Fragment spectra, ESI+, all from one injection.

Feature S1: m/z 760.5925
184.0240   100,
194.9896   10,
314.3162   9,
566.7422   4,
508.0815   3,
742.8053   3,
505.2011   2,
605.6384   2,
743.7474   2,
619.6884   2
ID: Ion formula C42H83NO8P+; adduct and structure open. RT 66.7 min.

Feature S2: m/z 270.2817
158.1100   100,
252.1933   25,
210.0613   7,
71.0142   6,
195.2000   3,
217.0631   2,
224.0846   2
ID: Ion formula probably C17H36NO+. Much of the strong signal is not assigned to this ion. RT 67.3 min.

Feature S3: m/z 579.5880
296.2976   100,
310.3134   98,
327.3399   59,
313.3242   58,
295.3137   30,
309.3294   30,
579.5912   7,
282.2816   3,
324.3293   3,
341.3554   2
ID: Tentatively N-[2-(heptadecanoylamino)ethyl]octadecanamide, CCCCCCCCCCCCCCCCCC(=O)NCCNC(=O)CCCCCCCCCCCCCCCC or a related isomer (C37H74N2O2, [M+H]+). Class: Fatty Acyls. (p = 0.66). RT 67.5 min.
Peak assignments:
295.3137 C19H39N2+
296.2976 C19H38NO+
309.3294 C20H41N2+
310.3134 C20H40NO+
313.3242 C19H41N2O+
327.3399 C20H43N2O+
579.5912 C37H75N2O2+ precursor
Possible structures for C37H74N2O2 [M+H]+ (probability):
N-[2-(heptadecanoylamino)ethyl]octadecanamide, CCCCCCCCCCCCCCCCCC(=O)NCCNC(=O)CCCCCCCCCCCCCCCC, p=0.66
none of these, p=0.34

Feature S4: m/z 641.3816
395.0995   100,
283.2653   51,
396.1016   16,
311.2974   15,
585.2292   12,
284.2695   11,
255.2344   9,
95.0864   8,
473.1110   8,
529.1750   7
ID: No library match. No formula scored well. Fragments with one fitting formula: 95.0864 C7H11+. RT 68.8 min.

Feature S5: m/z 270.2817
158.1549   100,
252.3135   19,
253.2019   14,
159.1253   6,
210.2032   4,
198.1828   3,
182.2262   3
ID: C17H36NO+; most likely C17H35NO as [M+H]+. No structure assigned. (p = 0.85). RT 68.9 min.
Peak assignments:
158.1549 C9H20NO+ loss of C8H16

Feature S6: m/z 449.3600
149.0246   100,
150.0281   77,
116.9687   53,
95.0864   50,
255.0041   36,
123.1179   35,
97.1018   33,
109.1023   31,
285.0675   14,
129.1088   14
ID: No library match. No formula scored well. Fragments with one fitting formula: 123.1179 C9H15+, 109.1023 C8H13+, 97.1018 C7H13+, 95.0864 C7H11+. RT 69.0 min.

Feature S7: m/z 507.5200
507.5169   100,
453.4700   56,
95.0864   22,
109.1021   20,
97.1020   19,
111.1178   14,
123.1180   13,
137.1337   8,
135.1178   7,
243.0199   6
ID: Ion formula probably C34H67O2+. (p = 0.52). RT 69.6 min.
Peak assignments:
95.0864 C7H11+
97.1020 C7H13+
109.1021 C8H13+
111.1178 C8H15+
123.1180 C9H15+
135.1178 C10H15+
137.1337 C10H17+
453.4700 C30H61O2+ loss of C4H6
507.5169 C34H67O2+ precursor

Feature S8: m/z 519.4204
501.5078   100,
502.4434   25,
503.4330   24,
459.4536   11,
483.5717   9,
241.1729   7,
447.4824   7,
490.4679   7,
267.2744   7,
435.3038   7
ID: Ion formula probably C31H55N2O4+. This scan alone may not settle the call. RT 71.7 min.

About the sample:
Organism or sample type: Mus musculus
MS platform: LTQ Orbitrap Velos
Preparation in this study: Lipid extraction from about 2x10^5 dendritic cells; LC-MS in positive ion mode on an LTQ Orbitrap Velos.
Material: dendritic cells
Time: 24 h
Treatment: mock inoculum
Method: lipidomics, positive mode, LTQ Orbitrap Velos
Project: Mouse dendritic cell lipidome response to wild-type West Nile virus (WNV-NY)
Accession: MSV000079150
